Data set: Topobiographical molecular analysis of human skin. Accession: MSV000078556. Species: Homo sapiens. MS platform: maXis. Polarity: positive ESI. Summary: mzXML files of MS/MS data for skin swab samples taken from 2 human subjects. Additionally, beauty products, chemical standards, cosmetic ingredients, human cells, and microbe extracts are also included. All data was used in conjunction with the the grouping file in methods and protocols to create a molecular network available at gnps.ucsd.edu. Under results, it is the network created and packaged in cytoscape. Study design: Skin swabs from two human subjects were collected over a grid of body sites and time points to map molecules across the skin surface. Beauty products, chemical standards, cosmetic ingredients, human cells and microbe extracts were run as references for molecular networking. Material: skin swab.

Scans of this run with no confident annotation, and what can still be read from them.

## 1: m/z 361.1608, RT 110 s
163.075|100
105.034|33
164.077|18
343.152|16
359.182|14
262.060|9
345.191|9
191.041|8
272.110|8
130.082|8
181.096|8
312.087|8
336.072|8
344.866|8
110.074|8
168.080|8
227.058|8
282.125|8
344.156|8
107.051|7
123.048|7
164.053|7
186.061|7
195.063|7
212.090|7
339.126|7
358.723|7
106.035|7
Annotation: Ion formula probably C20H25O6+. This ion alone may not settle the call. Confidence 0.55.

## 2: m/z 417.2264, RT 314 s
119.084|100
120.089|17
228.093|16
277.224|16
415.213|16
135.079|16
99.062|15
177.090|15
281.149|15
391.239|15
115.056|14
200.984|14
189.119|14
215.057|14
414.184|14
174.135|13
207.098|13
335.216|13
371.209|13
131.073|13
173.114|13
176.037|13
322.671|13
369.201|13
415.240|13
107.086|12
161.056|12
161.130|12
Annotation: Ion formula probably C22H34NaO6+. A better scan would help confirm this.

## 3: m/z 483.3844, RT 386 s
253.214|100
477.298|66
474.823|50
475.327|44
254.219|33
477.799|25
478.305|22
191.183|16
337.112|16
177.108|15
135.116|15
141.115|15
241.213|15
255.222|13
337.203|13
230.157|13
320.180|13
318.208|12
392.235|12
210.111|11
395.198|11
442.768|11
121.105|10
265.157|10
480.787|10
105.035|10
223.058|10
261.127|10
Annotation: Ion formula probably C32H51O3+. Some main peaks are unassigned, so the spectrum may be mixed.

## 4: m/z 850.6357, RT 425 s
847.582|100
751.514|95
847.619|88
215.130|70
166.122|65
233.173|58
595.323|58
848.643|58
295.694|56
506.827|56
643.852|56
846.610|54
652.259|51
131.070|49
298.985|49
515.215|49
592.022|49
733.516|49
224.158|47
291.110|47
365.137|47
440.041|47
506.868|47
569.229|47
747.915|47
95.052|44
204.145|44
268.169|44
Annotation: Ion formula probably C42H90NO15+. The selected precursor is its M+2 isotope peak.
